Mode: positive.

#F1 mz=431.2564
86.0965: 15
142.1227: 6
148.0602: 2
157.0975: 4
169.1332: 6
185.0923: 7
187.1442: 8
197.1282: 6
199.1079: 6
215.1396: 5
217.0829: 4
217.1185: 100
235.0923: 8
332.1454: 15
Small ions: 142.1227 C8H16NO+, 86.0965 C5H12N+. Possible markers: 86.0965 (leucine or isoleucine immonium). Elutes at 38 s.

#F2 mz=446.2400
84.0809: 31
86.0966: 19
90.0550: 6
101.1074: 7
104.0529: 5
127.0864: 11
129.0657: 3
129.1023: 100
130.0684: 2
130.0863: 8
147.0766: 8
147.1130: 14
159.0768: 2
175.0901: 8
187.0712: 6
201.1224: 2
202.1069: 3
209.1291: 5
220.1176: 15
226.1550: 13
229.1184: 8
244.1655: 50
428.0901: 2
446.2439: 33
Tentative formulas, best first: C22H32N5O5+ 0.10. Small ions: 147.1130 C6H15N2O2+, 147.0766 C5H11N2O3+, 130.0863 C6H12NO2+, 129.1023 C6H13N2O+, 101.1074 C5H13N2+, 90.0550 C3H8NO2+, 86.0966 C5H12N+, 84.0809 C5H10N+. Possible markers: 86.0966 (leucine or isoleucine immonium), 84.0809 (lysine or pipecolate immonium). Elutes at 37 s.

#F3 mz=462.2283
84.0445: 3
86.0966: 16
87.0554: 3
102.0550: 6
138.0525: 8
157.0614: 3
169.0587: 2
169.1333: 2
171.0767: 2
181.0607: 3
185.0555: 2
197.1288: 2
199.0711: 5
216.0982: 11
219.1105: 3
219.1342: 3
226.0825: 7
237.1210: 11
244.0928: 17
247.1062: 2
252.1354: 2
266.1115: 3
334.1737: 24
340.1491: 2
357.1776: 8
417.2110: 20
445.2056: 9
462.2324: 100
Small ions: 171.0767 C7H11N2O3+, 102.0550 C4H8NO2+, 87.0554 C3H7N2O+, 86.0966 C5H12N+, 84.0445 C4H6NO+. Possible markers: 86.0966 (leucine or isoleucine immonium). Elutes at 35 s.

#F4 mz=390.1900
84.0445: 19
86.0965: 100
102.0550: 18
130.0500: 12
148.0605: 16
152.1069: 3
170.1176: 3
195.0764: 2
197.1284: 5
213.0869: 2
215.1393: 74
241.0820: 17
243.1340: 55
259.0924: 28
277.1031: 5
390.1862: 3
C16H28N3O8+; most likely C16H27N3O8 as [M+H]+. No structure assigned. (p = 0.74). Elutes at 35 s.
Possible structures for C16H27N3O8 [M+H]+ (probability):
  0.09 Ile-Glu-Glu, CCC(C)C(N)C(=O)NC(CCC(=O)O)C(=O)NC(CCC(=O)O)C(=O)O
  0.04 Leu-Glu-Glu, CC(C)CC(N)C(=O)NC(CCC(=O)O)C(=O)NC(CCC(=O)O)C(=O)O
  0.87 something else
Fragment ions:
  m/z 390.1862 C16H28N3O8+ precursor
  m/z 277.1031 C10H17N2O7+
  m/z 259.0924 C10H15N2O6+
  m/z 243.1340 C11H19N2O4+
  m/z 241.0820 C10H13N2O5+
  m/z 215.1393 C10H19N2O3+
  m/z 197.1284 C10H17N2O2+
  m/z 148.0605 C5H10NO4+
  m/z 130.0500 C5H8NO3+
  m/z 102.0550 C4H8NO2+
  m/z 86.0965 C5H12N+
  m/z 84.0445 C4H6NO+

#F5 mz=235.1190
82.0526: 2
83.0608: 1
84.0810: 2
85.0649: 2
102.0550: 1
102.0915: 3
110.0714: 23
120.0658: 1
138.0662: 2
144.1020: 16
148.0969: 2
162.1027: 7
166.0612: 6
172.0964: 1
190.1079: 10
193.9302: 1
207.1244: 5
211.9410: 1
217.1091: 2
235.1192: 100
[M+H]+ of C11H14N4O2; best candidate, uncertain: Cyclo(his-pro), O=C1C(Cc2cnc[nH]2)N=C(O)C2CCCN12. Class: Carboxylic acids and derivatives. (p = 0.51). Elutes at 31 s.
Possible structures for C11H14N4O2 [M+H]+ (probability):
  0.51 Cyclo(his-pro), O=C1C(Cc2cnc[nH]2)N=C(O)C2CCCN12
  0.49 something else
Fragment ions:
  m/z 235.1192 C11H15N4O2+ precursor
  m/z 217.1091 C11H13N4O+
  m/z 207.1244 C10H15N4O+
  m/z 166.0612 C7H8N3O2+
  m/z 162.1027 C9H12N3+
  m/z 138.0662 C6H8N3O+
  m/z 110.0714 C5H8N3+
  m/z 102.0915 C5H12NO+
  m/z 102.0550 C4H8NO2+
  m/z 85.0649 C5H9O+
  m/z 84.0810 C5H10N+

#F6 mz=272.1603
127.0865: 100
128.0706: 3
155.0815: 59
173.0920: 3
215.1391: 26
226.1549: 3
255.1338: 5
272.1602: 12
Tentatively Gly-Pro-Val, CC(C)C(NC(=O)C1CCCN1C(=O)CN)C(=O)O or a related isomer (C12H21N3O4, [M+H]+). Class: Polypeptides. (p = 0.64). Elutes at 30 s.
Possible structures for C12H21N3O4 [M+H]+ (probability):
  0.64 Gly-Pro-Val, CC(C)C(NC(=O)C1CCCN1C(=O)CN)C(=O)O
  0.36 something else
Fragment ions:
  m/z 272.1602 C12H22N3O4+ precursor
  m/z 255.1338 C12H19N2O4+
  m/z 215.1391 C10H19N2O3+
  m/z 155.0815 C7H11N2O2+
  m/z 127.0865 C6H11N2O+

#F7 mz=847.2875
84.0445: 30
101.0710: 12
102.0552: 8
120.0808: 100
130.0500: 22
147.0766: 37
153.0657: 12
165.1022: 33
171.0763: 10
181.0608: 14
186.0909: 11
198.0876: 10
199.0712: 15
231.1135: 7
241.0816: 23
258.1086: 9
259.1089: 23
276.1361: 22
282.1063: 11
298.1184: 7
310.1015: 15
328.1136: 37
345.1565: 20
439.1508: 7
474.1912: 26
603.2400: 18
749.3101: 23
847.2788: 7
Tentative composition C32H48N8O17P+. (p = 0.57). Elutes at 38 s.
Fragment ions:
  m/z 847.2788 C32H48N8O17P+ precursor
  m/z 749.3101 C32H45N8O13+
  m/z 198.0876 C8H12N3O3+
  m/z 181.0608 C8H9N2O3+
  m/z 147.0766 C5H11N2O3+
  m/z 130.0500 C5H8NO3+
  m/z 120.0808 C8H10N+
  m/z 102.0552 C4H8NO2+
  m/z 101.0710 C4H9N2O+
  m/z 84.0445 C4H6NO+

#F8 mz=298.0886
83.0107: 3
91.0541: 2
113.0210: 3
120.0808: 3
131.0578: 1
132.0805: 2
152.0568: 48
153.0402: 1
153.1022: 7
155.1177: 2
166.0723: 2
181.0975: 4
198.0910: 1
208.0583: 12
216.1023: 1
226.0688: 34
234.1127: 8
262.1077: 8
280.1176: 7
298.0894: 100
Ion formula C11H17NNaO7+; adduct and structure open. A better scan would help confirm this. Elutes at 34 s.

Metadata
Listed for the study as a whole: Pseudomonas, Bacillus
Mass spectrometer: Q Exactive
Preparation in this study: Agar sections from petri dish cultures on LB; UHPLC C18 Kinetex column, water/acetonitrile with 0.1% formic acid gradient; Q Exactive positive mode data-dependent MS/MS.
Time: 96 h
Medium: LB agar
Study: Pseud Bac timecourse 2
Accession: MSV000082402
